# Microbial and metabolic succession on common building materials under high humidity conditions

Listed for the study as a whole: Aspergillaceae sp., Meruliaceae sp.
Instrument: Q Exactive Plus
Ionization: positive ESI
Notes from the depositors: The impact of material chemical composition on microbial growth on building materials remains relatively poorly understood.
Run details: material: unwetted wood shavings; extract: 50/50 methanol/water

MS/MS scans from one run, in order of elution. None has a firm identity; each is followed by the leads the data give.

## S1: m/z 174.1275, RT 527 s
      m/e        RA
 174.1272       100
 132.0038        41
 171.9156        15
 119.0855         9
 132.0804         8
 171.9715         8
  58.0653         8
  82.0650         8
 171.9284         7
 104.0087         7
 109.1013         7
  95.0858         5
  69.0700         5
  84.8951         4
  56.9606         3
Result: Best ion formula, uncertain: C12H16N+.

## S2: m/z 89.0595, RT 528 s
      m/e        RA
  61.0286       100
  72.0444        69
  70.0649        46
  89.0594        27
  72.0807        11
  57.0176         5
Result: Losses from the precursor: C2H4 to 61.0286. Small ions: 61.0286 C2H5O2+. Formula: undetermined. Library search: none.

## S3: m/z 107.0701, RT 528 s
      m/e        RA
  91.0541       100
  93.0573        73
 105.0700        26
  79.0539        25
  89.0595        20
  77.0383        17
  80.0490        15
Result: The ion is C4H11O3+. A better scan would help confirm this. Some main peaks are unassigned, so the spectrum may be mixed.

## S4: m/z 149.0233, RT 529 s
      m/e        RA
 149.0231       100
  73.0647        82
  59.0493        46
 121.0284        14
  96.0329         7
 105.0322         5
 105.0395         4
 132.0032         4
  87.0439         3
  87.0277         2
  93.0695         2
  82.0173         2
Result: The ion is C8H5O3+. A better scan would help confirm this. Some main peaks are unassigned, so the spectrum may be mixed.

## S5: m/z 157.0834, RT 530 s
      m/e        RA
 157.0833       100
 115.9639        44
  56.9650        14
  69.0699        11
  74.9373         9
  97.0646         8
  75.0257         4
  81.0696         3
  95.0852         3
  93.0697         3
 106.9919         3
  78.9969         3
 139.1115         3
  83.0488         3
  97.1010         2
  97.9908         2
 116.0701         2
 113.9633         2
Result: Best ion formula, uncertain: C6H14NaO3+. A better scan would help confirm this.

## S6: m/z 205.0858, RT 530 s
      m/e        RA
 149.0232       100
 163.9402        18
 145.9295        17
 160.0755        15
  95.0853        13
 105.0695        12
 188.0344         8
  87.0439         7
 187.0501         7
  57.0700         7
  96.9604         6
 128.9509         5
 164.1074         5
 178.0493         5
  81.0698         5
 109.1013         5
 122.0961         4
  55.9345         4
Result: Best ion formula, uncertain: C12H13O3+.
Fragment ions: 57.0700 C4H9+; 81.0698 C6H9+; 87.0439 C4H7O2+; 105.0695 C8H9+; 149.0232 C8H5O3+
Structure candidates for C12H14O4 [M+H-H2O]+, most likely first: Diethyl phthalate, CCOC(=O)c1ccccc1C(=O)OCC (30%); Monobutyl phthalate, CCCCOC(=O)c1ccccc1C(=O)O (9%); not listed (61%)

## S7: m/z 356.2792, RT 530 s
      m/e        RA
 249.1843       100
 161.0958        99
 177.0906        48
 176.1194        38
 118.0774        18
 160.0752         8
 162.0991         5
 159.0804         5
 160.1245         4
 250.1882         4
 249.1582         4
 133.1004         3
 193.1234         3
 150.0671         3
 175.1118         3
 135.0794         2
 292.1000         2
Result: Best ion formula, uncertain: C20H38NO4+.
Fragment ions: 118.0774 C9H10+•; 159.0804 C11H11O+; 160.0752 C10H10NO+; 161.0958 C11H13O+; 176.1194 C12H16O+•; 177.0906 C11H13O2+

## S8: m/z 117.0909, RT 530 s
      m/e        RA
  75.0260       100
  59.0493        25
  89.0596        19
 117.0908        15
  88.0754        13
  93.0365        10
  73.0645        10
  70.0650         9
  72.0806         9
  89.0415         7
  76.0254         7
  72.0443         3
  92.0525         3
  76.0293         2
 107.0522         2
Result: The ion is C6H13O2+. A better scan would help confirm this. Some main peaks are unassigned, so the spectrum may be mixed.

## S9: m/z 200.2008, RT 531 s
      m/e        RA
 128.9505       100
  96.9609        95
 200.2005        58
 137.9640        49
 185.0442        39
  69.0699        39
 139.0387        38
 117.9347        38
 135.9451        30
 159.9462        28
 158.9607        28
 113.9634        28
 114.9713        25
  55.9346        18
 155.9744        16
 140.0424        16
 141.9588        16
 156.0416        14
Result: Best ion formula, uncertain: C12H26NO+. A better scan would help confirm this. Some main peaks are unassigned, so the spectrum may be mixed.

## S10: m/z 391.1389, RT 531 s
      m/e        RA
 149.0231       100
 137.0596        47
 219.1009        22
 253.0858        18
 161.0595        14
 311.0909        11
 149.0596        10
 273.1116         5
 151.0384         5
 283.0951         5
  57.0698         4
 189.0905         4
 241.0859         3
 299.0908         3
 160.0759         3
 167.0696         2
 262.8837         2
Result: Likely formula C20H22O8 ([M+H]+, ion C20H23O8+).
Fragment ions: 137.0596 C8H9O2+; 149.0231 C8H5O3+; 149.0596 C9H9O2+; 151.0384 C8H7O3+; 161.0595 C10H9O2+; 219.1009 C13H15O3+; 253.0858 C16H13O3+; 273.1116 C16H17O4+; 283.0951 C17H15O4+; 311.0909 C18H15O5+

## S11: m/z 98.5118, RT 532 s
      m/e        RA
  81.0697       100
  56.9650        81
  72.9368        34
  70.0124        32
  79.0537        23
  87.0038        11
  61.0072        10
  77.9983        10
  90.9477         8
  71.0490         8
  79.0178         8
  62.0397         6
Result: Formula: undetermined. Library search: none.

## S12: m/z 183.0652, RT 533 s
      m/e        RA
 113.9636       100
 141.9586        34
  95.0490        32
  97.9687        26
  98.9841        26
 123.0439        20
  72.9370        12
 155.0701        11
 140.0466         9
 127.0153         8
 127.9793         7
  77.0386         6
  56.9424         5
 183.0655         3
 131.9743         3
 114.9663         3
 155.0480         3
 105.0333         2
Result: Likely formula C9H10O4 ([M+H]+, ion C9H11O4+). Some main peaks are unassigned, so the spectrum may be mixed.

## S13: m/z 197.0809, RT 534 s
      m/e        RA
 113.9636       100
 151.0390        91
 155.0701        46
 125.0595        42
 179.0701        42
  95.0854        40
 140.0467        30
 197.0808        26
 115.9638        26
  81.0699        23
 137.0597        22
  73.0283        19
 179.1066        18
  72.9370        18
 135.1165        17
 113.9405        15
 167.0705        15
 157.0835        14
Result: Likely formula C10H12O4 ([M+H]+, ion C10H13O4+).
Fragment ions: 73.0283 C3H5O2+; 81.0699 C6H9+; 95.0854 C7H11+; 125.0595 C7H9O2+; 137.0597 C8H9O2+; 140.0467 C7H8O3+•; 151.0390 C8H7O3+; 155.0701 C8H11O3+; 167.0705 C9H11O3+; 179.0701 C10H11O3+; 197.0808 C10H13O4+ (precursor)

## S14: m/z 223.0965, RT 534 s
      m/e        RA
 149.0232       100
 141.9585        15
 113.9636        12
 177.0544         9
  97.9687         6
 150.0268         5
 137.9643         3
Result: Tentatively Diethyl phthalate, CCOC(=O)c1ccccc1C(=O)OCC (C12H14O4, [M+H]+).
Fragment ions: 149.0232 C8H5O3+; 177.0544 C10H9O3+
Structure candidates for C12H14O4 [M+H]+, most likely first: Diethyl phthalate, CCOC(=O)c1ccccc1C(=O)OCC (63%); not listed (37%)

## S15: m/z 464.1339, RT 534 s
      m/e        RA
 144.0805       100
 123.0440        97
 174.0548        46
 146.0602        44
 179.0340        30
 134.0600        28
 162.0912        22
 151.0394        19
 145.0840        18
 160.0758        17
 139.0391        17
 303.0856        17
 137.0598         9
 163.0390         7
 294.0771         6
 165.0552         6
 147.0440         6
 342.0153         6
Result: Tentative formulas, best first: C25H22NO8+, score 0.68. If C25H22NO8+: peaks explained: 303.0856 C16H15O6+, 294.0771 C17H12NO4+, 179.0340 C9H7O4+, 174.0548 C10H8NO2+, 165.0552 C9H9O3+, 163.0390 C9H7O3+, 162.0912 C10H12NO+, 160.0758 C10H10NO+, 151.0394 C8H7O3+, 147.0440 C9H7O2+, 146.0602 C9H8NO+, 144.0805 C10H10N+, 139.0391 C7H7O3+, 137.0598 C8H9O2+, 134.0600 C8H8NO+, 123.0440 C7H7O2+. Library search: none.

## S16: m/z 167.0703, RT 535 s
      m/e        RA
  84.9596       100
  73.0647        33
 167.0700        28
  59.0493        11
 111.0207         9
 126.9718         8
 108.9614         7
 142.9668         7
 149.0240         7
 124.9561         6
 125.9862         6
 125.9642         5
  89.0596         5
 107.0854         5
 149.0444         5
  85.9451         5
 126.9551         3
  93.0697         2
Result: Likely formula C9H10O3 ([M+H]+, ion C9H11O3+). Some main peaks are unassigned, so the spectrum may be mixed.

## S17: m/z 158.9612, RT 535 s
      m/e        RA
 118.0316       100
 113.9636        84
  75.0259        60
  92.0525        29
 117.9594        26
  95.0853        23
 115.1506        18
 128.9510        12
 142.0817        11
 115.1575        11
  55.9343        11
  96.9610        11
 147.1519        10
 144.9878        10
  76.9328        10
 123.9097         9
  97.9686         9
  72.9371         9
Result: Reads as inorganic or metal-containing ion. A better scan would help confirm this.

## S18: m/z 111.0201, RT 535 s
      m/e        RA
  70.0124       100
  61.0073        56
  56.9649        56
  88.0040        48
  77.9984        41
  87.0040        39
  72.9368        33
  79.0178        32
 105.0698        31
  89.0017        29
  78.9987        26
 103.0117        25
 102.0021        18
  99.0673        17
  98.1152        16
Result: Formula: undetermined. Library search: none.

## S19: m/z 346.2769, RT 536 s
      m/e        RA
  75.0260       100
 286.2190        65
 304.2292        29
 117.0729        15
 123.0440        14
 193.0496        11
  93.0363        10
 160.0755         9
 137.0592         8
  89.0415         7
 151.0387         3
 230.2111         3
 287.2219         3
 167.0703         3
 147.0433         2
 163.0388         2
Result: Losses from the precursor: C3H6 to 304.2292. Small ions: 123.0440 C7H7O2+. Tentative formulas, best first: C19H40NO2S+, score 0.21. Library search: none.

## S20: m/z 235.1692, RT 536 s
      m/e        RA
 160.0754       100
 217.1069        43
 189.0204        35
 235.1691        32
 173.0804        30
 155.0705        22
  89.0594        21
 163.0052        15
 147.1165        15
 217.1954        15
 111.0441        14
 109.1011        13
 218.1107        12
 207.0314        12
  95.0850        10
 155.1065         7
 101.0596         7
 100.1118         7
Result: Best ion formula, uncertain: C15H23O2+. Some main peaks are unassigned, so the spectrum may be mixed.

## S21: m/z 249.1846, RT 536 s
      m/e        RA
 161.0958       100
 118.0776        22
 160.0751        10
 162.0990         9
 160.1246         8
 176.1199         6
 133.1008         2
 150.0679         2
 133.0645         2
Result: Likely formula C16H24O2 ([M+H]+, ion C16H25O2+).
Fragment ions: 118.0776 C9H10+•; 161.0958 C11H13O+

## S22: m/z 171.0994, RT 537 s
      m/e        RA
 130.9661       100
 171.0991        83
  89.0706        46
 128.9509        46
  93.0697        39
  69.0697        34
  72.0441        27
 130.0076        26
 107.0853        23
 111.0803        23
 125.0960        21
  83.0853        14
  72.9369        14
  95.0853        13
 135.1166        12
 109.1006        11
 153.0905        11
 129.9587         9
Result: Small ions: 109.1006 C8H13+, 107.0853 C8H11+, 95.0853 C7H11+, 93.0697 C7H9+, 69.0697 C5H9+. Formula: undetermined. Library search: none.

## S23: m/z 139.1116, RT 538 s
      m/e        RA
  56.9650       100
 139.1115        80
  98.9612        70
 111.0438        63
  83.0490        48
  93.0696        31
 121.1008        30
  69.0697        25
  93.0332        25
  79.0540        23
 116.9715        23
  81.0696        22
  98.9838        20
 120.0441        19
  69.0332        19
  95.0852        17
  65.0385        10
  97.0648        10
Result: The ion is C9H15O+.

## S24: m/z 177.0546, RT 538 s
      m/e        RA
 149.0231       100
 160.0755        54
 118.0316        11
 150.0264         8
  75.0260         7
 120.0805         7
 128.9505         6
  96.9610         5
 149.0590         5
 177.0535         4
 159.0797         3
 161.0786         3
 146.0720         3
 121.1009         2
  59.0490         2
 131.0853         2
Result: Likely Monoethyl phthalate, CCOC(=O)c1ccccc1C(=O)O or a close isomer (C10H10O4, [M+H-H2O]+).
Fragment ions: 149.0231 C8H5O3+; 149.0590 C9H9O2+; 177.0535 C10H9O3+ (precursor)
Structure candidates for C10H10O4 [M+H-H2O]+, most likely first: Monoethyl phthalate, CCOC(=O)c1ccccc1C(=O)O (20%); not listed (80%)

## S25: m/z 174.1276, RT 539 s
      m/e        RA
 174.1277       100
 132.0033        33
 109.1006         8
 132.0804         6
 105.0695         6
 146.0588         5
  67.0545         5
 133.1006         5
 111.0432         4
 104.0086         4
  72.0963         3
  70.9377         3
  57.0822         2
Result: Best ion formula, uncertain: C12H16N+.
